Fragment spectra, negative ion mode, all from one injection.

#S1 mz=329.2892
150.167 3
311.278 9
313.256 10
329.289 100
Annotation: Tentative composition C20H41OS-. This scan alone may not settle the call. Retention time: 9.9 min.

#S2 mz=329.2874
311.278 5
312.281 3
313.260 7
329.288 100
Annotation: Tentative composition C20H41OS-. This scan alone may not settle the call. Retention time: 9.9 min.

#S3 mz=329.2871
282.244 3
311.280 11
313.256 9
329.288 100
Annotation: Tentative composition C20H41OS-. This scan alone may not settle the call. Retention time: 9.8 min.

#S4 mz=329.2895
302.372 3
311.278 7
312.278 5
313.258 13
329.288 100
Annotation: Tentative composition C20H41OS-. This scan alone may not settle the call. Retention time: 10.0 min.
Peak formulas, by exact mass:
- 329.288 precursor
- 313.258 C19H37OS- (loss of CH4)
- 311.278 C20H39S- (loss of H2O)

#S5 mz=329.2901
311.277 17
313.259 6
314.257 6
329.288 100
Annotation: Tentative composition C20H41OS-. This scan alone may not settle the call. Retention time: 9.8 min.
Peak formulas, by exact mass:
- 329.288 precursor
- 311.277 C20H39S- (loss of H2O)

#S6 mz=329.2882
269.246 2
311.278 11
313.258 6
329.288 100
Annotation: Tentative composition C20H41OS-. This scan alone may not settle the call. Retention time: 10.0 min.
Peak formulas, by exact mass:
- 329.288 precursor
- 313.258 C19H37OS- (loss of CH4)
- 311.278 C20H39S- (loss of H2O)

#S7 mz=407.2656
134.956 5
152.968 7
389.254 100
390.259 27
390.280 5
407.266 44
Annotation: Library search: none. Tentative formulas, best first: C20H39O8-, score 0.93. If right, neutral C20H40O8, [M-H]-. If C20H39O8-: peaks explained: 389.254 C20H37O7-, 152.968 C2HO8-. Losses from the precursor: H2O to 389.254. Retention time: 9.9 min.

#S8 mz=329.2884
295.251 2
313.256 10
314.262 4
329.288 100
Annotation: Tentative composition C20H41OS-. This scan alone may not settle the call. Retention time: 9.9 min.
Peak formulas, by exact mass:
- 329.288 precursor
- 313.256 C19H37OS- (loss of CH4)

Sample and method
Mass spectrometer: Bruker timsTOF
Study design: Seasonal survey of the red alga Asparagopsis taxiformis at Mediterranean sites, linking metabolite profiles to season and seawater temperature. Extracts of gametophytes were separated into crude and vacuum liquid chromatography fractions and profiled by LC-MS/MS.
Sample metadata: run type: blank; chromatography: Reversed phase; Phenomenex Kinetex C18 (50 x 2.1mm,1.7um); season: no; material: Gametophyte of algae; site: no
Title: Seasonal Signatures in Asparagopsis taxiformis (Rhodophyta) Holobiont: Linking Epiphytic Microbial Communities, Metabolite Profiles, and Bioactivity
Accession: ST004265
